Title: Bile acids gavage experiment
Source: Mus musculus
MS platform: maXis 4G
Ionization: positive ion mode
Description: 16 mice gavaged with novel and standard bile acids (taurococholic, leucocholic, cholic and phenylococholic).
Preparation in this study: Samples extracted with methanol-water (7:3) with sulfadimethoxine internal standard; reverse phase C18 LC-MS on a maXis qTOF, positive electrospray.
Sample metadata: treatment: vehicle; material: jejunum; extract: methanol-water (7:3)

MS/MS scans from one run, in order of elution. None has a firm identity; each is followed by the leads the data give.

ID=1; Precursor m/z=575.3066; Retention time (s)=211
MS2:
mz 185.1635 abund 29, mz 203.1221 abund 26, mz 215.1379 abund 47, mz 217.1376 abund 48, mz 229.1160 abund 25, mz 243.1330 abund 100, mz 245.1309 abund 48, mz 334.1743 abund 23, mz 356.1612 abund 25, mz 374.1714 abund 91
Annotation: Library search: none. Formula: undetermined.

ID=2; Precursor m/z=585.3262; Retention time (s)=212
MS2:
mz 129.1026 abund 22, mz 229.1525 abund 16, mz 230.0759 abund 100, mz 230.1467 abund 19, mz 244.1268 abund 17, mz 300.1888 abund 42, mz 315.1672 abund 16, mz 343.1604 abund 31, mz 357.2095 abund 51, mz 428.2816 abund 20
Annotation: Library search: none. Formula: undetermined. Low-mass fragments fit 129.1026 C6H13N2O+.

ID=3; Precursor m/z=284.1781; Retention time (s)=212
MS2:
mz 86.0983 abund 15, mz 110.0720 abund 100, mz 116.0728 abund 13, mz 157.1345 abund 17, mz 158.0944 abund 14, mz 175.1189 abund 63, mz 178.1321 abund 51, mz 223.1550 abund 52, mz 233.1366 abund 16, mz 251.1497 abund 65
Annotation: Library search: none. Formula: undetermined.

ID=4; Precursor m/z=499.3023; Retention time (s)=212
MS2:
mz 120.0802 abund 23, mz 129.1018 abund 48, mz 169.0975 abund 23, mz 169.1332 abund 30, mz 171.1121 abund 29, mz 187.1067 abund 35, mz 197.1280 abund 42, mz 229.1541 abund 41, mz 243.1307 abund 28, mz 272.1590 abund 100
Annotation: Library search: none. Formula: undetermined. Low-mass fragments fit 120.0802 C8H10N+.

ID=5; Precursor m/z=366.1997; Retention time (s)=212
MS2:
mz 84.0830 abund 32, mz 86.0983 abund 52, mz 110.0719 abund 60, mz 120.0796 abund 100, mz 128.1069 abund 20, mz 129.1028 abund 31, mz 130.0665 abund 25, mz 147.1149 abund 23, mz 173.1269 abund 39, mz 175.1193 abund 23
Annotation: Tentative composition C18H28N3O5+.

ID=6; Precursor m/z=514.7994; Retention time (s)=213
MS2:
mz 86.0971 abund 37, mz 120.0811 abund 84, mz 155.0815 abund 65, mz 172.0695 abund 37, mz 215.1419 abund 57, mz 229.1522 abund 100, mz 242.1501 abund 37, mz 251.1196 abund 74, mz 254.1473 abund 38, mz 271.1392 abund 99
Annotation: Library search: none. Formula: undetermined. Low-mass fragments fit 155.0815 C7H11N2O2+, 120.0811 C8H10N+, 86.0971 C5H12N+.

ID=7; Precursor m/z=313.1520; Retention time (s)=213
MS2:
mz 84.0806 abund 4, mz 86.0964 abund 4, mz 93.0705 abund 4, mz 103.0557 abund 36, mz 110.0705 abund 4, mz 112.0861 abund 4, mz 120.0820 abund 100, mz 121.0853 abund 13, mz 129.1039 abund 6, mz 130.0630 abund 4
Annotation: Composition C18H21N2O3+; not identified further. This scan alone may not settle the call.

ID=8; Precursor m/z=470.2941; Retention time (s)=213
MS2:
mz 86.0972 abund 25 [C5H12N+], mz 110.0725 abund 26, mz 120.0801 abund 20 [C8H10N+], mz 196.1439 abund 52 [C10H18N3O+], mz 197.1272 abund 87, mz 214.1540 abund 100 [C10H20N3O2+], mz 215.1413 abund 20 [C13H17N3+•], mz 224.1388 abund 29 [C11H18N3O2+], mz 229.1533 abund 20, mz 242.1470 abund 42 [C6H20N5O5+]
Annotation: Tentative composition C22H40N5O6+. (p = 0.69).
Ranked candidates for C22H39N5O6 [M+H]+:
- Gln-Leu-Leu-Pro, CC(C)CC(NC(=O)C(N)CCC(N)=O)C(=O)NC(CC(C)C)C(=O)N1CCCC1C(=O)O (0.17)
- not listed (0.83)

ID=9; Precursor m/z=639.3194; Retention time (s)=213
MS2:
mz 116.0710 abund 40 [C5H10NO2+], mz 120.0803 abund 46 [C8H10N+], mz 229.1527 abund 39, mz 245.1132 abund 40 [C10H17N2O5+], mz 263.1391 abund 100 [C14H19N2O3+], mz 265.1537 abund 45 [C14H21N2O3+], mz 295.1626 abund 90, mz 313.1736 abund 58, mz 323.1572 abund 82, mz 331.1862 abund 61 [C15H27N2O6+]
Annotation: Likely formula C30H46N4O11 ([M+H]+, ion C30H47N4O11+). (p = 0.78).
Ranked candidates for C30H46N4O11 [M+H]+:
- CC(C)CC(NC(=O)C(NCC(=O)C(O)C(O)C(O)CO)C(C)O)C(=O)NC(Cc1ccccc1)C(=O)N1CCCC1C(=O)O (in silico) (0.09)
- CCC(C)C(NC(=O)C(NCC(=O)C(O)C(O)C(O)CO)C(C)O)C(=O)NC(Cc1ccccc1)C(=O)N1CCCC1C(=O)O (in silico) (0.09)
- not listed (0.82)

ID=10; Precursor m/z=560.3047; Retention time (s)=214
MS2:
mz 86.0977 abund 63, mz 116.0710 abund 49 [C5H10NO2+], mz 120.0822 abund 60, mz 129.1037 abund 70, mz 159.0925 abund 53 [C10H11N2+], mz 173.1273 abund 62, mz 183.1119 abund 93 [C9H15N2O2+], mz 201.1218 abund 100, mz 215.1394 abund 68 [C10H19N2O3+], mz 296.1954 abund 90 [C15H26N3O3+]
Annotation: Tentative composition C25H46N5O7S+. (p = 0.69)

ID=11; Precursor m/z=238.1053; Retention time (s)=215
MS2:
mz 91.0541 abund 8 [C7H7+], mz 93.0685 abund 9, mz 103.0559 abund 67, mz 104.0592 abund 5, mz 108.0481 abund 4, mz 118.0658 abund 5 [C8H8N+], mz 120.0811 abund 100 [C8H10N+], mz 121.0420 abund 4, mz 121.0833 abund 14, mz 132.0858 abund 4
Annotation: Likely formula C12H15NO4 ([M+H]+, ion C12H16NO4+). This scan alone may not settle the call. (p = 0.87)

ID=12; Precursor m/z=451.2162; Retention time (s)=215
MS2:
mz 86.0978 abund 21, mz 110.0711 abund 17 [C5H8N3+], mz 120.0816 abund 100 [C8H10N+], mz 121.0862 abund 9, mz 129.1032 abund 19, mz 143.1169 abund 43 [C7H15N2O+], mz 146.0834 abund 9, mz 155.0816 abund 9 [C7H11N2O2+], mz 159.0896 abund 9, mz 281.1121 abund 12 [C13H17N2O5+]
Annotation: Likely formula C21H30N4O7 ([M+H]+, ion C21H31N4O7+). (p = 0.77)

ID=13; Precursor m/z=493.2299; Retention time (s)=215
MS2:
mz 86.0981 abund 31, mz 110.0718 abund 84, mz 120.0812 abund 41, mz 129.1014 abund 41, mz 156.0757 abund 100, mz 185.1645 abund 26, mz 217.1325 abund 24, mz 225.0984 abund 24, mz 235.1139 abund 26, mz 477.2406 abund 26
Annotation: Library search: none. Formula: undetermined. Low-mass fragments fit 156.0757 C6H10N3O2+, 120.0812 C8H10N+.

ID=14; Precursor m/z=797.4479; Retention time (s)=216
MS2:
mz 212.1020 abund 20 [C9H14N3O3+], mz 214.1177 abund 16 [C9H16N3O3+], mz 260.1590 abund 11, mz 325.1852 abund 26, mz 327.2003 abund 6, mz 471.2543 abund 100, mz 472.2579 abund 23, mz 584.3408 abund 8, mz 651.3798 abund 14, mz 797.4501 abund 21 [C35H61N10O11+ precursor]
Annotation: Likely formula C35H60N10O11 ([M+H]+, ion C35H61N10O11+). (p = 0.71)

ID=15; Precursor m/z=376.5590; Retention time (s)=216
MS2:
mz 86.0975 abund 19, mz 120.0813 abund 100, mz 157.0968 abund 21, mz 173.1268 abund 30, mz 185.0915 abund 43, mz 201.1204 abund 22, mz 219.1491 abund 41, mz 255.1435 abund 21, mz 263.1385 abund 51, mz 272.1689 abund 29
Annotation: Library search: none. Formula: undetermined. Low-mass fragments fit 120.0813 C8H10N+.

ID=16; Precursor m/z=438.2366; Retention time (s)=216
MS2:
mz 110.0724 abund 10, mz 119.0495 abund 10 [C8H7O+], mz 120.0812 abund 18 [C8H10N+], mz 147.0439 abund 100 [C9H7O2+], mz 148.0449 abund 10, mz 183.1488 abund 9 [C10H19N2O+], mz 204.1010 abund 59 [C12H14NO2+], mz 229.1530 abund 10, mz 275.1737 abund 12 [C16H23N2O2+], mz 292.2001 abund 11 [C16H26N3O2+]
Annotation: Tentatively Dicoumaroyl Spermidine, O=C(C=Cc1ccc(O)cc1)NCCCCNCCCNC(=O)C=Cc1ccc(O)cc1 (C25H31N3O4, [M+H]+). (p = 0.57).
Ranked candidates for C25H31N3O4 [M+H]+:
- Dicoumaroyl Spermidine, O=C(C=Cc1ccc(O)cc1)NCCCCNCCCNC(=O)C=Cc1ccc(O)cc1 (0.57)
- O=C1CC(c2ccc(O)cc2)NCCCN(C(=O)C=Cc2ccc(O)cc2)CCCCN1 (0.14)
- not listed (0.29)

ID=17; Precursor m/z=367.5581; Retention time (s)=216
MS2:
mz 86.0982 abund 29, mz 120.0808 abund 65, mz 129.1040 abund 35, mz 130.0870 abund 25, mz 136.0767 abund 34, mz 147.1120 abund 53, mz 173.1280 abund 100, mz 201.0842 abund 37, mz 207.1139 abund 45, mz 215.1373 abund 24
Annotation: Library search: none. Formula: undetermined. Low-mass fragments fit 147.1120 C6H15N2O2+, 130.0870 C6H12NO2+, 120.0808 C8H10N+.

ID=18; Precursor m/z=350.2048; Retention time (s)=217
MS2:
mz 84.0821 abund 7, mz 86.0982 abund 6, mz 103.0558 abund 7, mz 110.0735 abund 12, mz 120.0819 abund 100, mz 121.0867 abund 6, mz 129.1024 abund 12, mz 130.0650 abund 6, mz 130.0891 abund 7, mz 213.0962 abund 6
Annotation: Likely formula C18H27N3O4 ([M+H]+, ion C18H28N3O4+).

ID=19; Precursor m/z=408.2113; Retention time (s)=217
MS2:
mz 110.0719 abund 18 [C5H8N3+], mz 120.0813 abund 57 [C8H10N+], mz 128.1067 abund 39 [C7H14NO+], mz 129.1039 abund 36, mz 136.0766 abund 28, mz 143.1179 abund 18 [C7H15N2O+], mz 166.0871 abund 39 [C9H12NO2+], mz 197.1274 abund 38 [C10H17N2O2+], mz 215.1386 abund 100 [C10H19N2O3+], mz 243.1310 abund 27
Annotation: Likely formula C20H29N3O6 ([M+H]+, ion C20H30N3O6+). (p = 0.85).
Ranked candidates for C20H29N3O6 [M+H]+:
- Glu-Ile-Phe, CCC(C)C(NC(=O)C(N)CCC(=O)O)C(=O)NC(Cc1ccccc1)C(=O)O (0.13)
- Glu-Leu-Phe, CC(C)CC(NC(=O)C(N)CCC(=O)O)C(=O)NC(Cc1ccccc1)C(=O)O (0.05)
- CC(C)C(NC(=O)C(N)CCCC(=O)O)C(=O)NC(Cc1ccccc1)C(=O)O (in silico) (0.03)
- not listed (0.79)

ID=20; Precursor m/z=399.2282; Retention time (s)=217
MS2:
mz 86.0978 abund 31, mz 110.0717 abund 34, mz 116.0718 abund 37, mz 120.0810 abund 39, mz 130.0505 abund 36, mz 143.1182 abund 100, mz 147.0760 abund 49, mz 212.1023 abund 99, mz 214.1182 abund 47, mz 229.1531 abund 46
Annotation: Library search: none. Formula: undetermined. Low-mass fragments fit 147.0760 C5H11N2O3+, 143.1182 C7H15N2O+, 130.0505 C5H8NO3+, 120.0810 C8H10N+.

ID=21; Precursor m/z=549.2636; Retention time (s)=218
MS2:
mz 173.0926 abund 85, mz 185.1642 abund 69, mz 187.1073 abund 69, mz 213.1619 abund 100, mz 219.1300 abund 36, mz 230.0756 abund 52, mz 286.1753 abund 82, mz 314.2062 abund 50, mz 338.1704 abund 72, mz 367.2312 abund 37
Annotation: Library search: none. Formula: undetermined.

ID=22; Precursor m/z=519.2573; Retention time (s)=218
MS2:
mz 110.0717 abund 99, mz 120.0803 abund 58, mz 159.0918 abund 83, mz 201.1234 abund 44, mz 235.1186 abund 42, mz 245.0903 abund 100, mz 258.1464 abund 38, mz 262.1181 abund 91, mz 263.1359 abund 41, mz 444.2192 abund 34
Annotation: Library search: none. Formula: undetermined. Low-mass fragments fit 159.0918 C10H11N2+, 120.0803 C8H10N+.

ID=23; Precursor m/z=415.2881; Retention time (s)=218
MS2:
mz 86.0975 abund 32, mz 110.0725 abund 42, mz 120.0799 abund 45 [C8H10N+], mz 129.1013 abund 25 [C6H13N2O+], mz 136.0755 abund 37 [C8H10NO+], mz 141.1029 abund 20 [C7H13N2O+], mz 143.1180 abund 100 [C7H15N2O+], mz 159.0909 abund 17 [C10H11N2+], mz 171.1144 abund 27, mz 175.1206 abund 24
Annotation: Likely formula C20H38N4O5 ([M+H]+, ion C20H39N4O5+). Likely class: Polypeptides. This scan alone may not settle the call. (p = 0.86)

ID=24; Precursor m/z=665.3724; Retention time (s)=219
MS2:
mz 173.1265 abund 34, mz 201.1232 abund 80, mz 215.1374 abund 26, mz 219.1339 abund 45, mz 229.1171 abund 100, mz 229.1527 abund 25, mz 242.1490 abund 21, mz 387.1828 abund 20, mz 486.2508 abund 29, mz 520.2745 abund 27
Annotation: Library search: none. Formula: undetermined.

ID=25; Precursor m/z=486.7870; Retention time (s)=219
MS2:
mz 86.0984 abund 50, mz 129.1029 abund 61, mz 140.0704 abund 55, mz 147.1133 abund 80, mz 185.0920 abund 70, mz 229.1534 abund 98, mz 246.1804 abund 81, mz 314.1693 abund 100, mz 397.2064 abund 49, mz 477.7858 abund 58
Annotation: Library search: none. Formula: undetermined. Low-mass fragments fit 129.1029 C6H13N2O+.

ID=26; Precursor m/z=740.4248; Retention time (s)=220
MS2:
mz 159.0912 abund 12 [C10H11N2+], mz 187.1057 abund 14, mz 212.1010 abund 48, mz 229.1142 abund 15, mz 260.1592 abund 23, mz 325.1854 abund 41, mz 471.2548 abund 100, mz 472.2586 abund 22, mz 539.3171 abund 13, mz 584.3408 abund 13
Annotation: Likely formula C33H57N9O10 ([M+H]+, ion C33H58N9O10+). This scan alone may not settle the call. (p = 0.80)

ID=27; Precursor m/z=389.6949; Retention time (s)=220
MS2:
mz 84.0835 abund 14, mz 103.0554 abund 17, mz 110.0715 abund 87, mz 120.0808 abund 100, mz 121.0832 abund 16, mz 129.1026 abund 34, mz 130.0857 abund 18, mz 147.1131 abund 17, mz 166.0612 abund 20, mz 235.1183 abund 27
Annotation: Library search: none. Formula: undetermined. Low-mass fragments fit 129.1026 C6H13N2O+, 120.0808 C8H10N+.

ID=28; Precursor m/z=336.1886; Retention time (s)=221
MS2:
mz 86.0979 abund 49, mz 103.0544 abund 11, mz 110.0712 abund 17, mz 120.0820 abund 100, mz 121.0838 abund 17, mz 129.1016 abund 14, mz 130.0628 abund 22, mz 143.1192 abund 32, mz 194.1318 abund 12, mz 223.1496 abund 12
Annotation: Tentative composition C17H26N3O4+.

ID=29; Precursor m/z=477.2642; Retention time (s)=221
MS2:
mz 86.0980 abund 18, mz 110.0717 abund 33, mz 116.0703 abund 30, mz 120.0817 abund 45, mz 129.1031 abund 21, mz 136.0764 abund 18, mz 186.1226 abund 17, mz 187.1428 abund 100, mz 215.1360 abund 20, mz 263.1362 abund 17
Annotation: Likely formula C24H36N4O6 ([M+H]+, ion C24H37N4O6+).

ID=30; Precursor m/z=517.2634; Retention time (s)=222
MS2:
mz 86.0978 abund 40, mz 120.0823 abund 37, mz 150.0586 abund 62, mz 215.1382 abund 100 [C10H19N2O3+], mz 243.1317 abund 42, mz 251.1119 abund 66 [C10H19O7+], mz 286.1707 abund 30 [C22H22+•], mz 326.1685 abund 35, mz 397.2054 abund 52, mz 435.1878 abund 53 [C20H27N4O7+ (loss of C6H10)]
Annotation: Tentative composition C26H37N4O7+. This ion alone may not settle the call. (p = 0.66)
